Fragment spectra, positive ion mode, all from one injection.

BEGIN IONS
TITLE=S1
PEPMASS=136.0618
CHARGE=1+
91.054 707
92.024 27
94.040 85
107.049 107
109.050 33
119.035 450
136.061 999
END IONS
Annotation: Composition C5H6N5+; not identified further. Retention time: 2.7 min.

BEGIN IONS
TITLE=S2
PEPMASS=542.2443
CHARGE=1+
85.028 39
118.086 999 C5H12NO2+
120.081 55 C8H10N+
131.070 288 C6H11O3+
134.142 34
145.050 41 C6H9O4+
149.060 39
166.086 54 C9H12NO2+
217.150 39
325.933 39
END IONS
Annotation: Ion formula probably C22H40NO14+. Estimated probability 0.53. Retention time: 2.1 min.

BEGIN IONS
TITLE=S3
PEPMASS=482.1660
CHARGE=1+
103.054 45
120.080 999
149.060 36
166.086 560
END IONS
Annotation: By mass alone: 166.086 C9H12NO2+, 120.080 C8H10N+. Retention time: 2.1 min.

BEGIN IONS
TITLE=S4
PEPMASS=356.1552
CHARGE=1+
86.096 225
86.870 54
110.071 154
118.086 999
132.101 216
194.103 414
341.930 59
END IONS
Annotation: By mass alone: 132.101 C6H14NO2+, 118.086 C5H12NO2+, 110.071 C5H8N3+, 86.096 C5H12N+. Retention time: 2.7 min.

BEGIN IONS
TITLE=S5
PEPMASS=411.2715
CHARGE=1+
153.968 33
179.061 36
193.108 125 C9H13N4O+
195.124 47 C9H15N4O+
239.113 999 C10H15N4O3+
249.097 48
317.163 43
334.187 36
352.198 362 C16H26N5O4+ loss of C3H9N
END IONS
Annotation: Ion formula probably C19H35N6O4+. Estimated probability 0.58. Retention time: 2.3 min.

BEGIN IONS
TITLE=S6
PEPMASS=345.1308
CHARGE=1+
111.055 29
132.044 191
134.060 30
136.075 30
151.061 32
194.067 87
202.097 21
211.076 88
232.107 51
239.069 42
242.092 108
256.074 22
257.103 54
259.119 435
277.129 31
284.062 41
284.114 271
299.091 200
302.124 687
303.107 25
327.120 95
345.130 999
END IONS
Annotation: Probably not a sample metabolite as such: calcium adduct ion, CaC11H26N2O6Na+. Estimated probability 0.56. Retention time: 2.1 min.

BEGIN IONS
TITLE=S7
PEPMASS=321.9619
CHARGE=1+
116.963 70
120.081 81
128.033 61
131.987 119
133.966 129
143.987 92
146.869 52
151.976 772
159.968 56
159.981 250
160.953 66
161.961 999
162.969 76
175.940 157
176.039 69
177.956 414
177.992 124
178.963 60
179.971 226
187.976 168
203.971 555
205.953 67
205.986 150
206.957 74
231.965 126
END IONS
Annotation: Likely inorganic or metal-containing ion. Estimated probability 0.80. Retention time: 2.7 min.

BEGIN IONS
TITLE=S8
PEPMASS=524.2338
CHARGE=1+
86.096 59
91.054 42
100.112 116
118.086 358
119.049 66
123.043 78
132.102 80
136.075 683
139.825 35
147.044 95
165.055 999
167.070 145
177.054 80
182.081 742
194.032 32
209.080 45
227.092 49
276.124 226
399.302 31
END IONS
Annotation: By mass alone: 167.070 C9H11O3+, 136.075 C8H10NO+, 132.102 C6H14NO2+, 123.043 C7H7O2+, 118.086 C5H12NO2+, 100.112 C6H14N+, 86.096 C5H12N+. Retention time: 1.9 min.

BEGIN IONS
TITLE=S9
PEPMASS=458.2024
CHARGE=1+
120.080 999 C8H10N+
131.049 55 C9H7O+
149.060 45 C9H9O2+
166.086 691 C9H12NO2+
END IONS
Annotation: Ion formula probably C21H32NO10+. Likely class: Carboxylic acids and derivatives. Estimated probability 0.87. Retention time: 2.1 min.

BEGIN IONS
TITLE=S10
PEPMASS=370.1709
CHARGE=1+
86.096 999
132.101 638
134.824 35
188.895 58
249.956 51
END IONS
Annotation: By mass alone: 132.101 C6H14NO2+, 86.096 C5H12N+. Formula candidates: C14H28NO10+, score 0.71. Retention time: 1.9 min.

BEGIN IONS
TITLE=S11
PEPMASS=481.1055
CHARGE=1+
84.044 175 C4H6NO+
86.096 67 C5H12N+
107.993 55 C2H6NS2+
122.027 413 C3H8NO2S+
130.049 362 C5H8NO3+
132.101 68 C6H14NO2+
136.076 62 C8H10NO+
142.049 89 C6H8NO3+
153.065 163 C7H9N2O2+
153.999 92 C3H8NO2S2+
165.055 72 C9H9O3+
170.044 62 C7H8NO4+
171.076 357 C7H11N2O3+
177.999 133 C5H8NO2S2+
181.061 234 C8H9N2O3+
184.060 583 C8H10NO4+
190.086 168 C11H12NO2+
195.026 101 C13H7S+
199.071 375 C8H11N2O4+
203.048 111
231.043 999
233.058 194
251.069 777
265.031 188 C8H13N2O4S2+
319.130 113 C13H23N2O5S+
319.166 150
335.036 157 C11H15N2O6S2+
352.062 110 C11H18N3O6S2+
END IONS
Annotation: Likely formula C16H24N4O9S2 ([M+H]+, ion C16H25N4O9S2+). Likely class: Carboxylic acids and derivatives. Estimated probability 0.71. Retention time: 2.7 min.

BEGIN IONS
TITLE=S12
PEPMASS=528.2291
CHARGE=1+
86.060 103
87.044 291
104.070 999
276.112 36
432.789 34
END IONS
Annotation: By mass alone: 104.070 C4H10NO2+, 87.044 C4H7O2+, 86.060 C4H8NO+. Formula candidates: C21H38NO14+, score 0.87. Retention time: 1.9 min.

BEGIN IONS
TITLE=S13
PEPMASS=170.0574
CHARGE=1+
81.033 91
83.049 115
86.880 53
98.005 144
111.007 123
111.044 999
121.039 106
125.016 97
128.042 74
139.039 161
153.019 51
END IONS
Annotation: By mass alone: 139.039 C7H7O3+, 111.044 C6H7O2+, 111.007 C5H3O3+, 81.033 C5H5O+. Formula candidates: C4H13NO4P+, score 0.10. Retention time: 2.1 min.

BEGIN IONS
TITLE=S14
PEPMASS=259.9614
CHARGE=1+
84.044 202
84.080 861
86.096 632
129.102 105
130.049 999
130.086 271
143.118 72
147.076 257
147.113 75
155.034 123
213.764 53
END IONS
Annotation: Not annotated. Retention time: 2.7 min.

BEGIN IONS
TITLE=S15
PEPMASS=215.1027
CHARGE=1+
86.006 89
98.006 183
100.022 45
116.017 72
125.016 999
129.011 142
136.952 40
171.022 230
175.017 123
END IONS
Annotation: Ion formula probably C9H15N2O4+. This ion alone may not settle the call. Much of the strong signal is not assigned to this ion. Retention time: 2.1 min.

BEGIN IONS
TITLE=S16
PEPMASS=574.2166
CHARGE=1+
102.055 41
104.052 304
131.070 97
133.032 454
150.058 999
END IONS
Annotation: By mass alone: 131.070 C6H11O3+. Formula candidates: C22H40NO14S+, score 0.14. Retention time: 1.9 min.

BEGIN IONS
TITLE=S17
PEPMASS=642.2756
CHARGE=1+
93.033 48 C6H5O+
121.064 91 C8H9O+
123.044 36
125.060 56 C7H9O2+
137.059 37
149.059 331 C9H9O2+
151.038 115 C8H7O3+
153.037 31
153.091 135 C9H13O2+
161.059 59 C10H9O2+
163.037 41
177.054 442 C10H9O3+
181.086 441 C10H13O3+
191.070 52 C11H11O3+
209.080 999 C11H13O4+
218.049 105
311.129 42
END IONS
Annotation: Likely formula C30H40O14 ([M+NH4]+, ion C30H44NO14+). Estimated probability 0.89. Retention time: 1.9 min.

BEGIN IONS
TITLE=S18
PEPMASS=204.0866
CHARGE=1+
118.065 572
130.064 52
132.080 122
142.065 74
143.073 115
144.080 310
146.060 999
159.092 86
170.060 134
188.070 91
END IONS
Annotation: Ion formula probably C8H14NO5+. This spectrum alone may not be enough to confirm it. Much of the strong signal is not assigned to this ion. Retention time: 2.4 min.

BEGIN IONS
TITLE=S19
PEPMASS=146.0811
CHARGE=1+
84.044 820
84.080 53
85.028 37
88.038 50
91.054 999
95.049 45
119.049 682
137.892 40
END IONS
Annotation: Likely formula C6H11NO3 ([M+H]+, ion C6H12NO3+). Much of the strong signal is not assigned to this ion. Retention time: 1.9 min.

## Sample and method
Source: Sorghum bicolor
Acquired on: Orbitrap Fusion
This injection: method: HSS T3 reversed-phase LC, positive ESI, Orbitrap Fusion; strain: accession PI29; material: root
Title: Sorghum Root Metabolomics
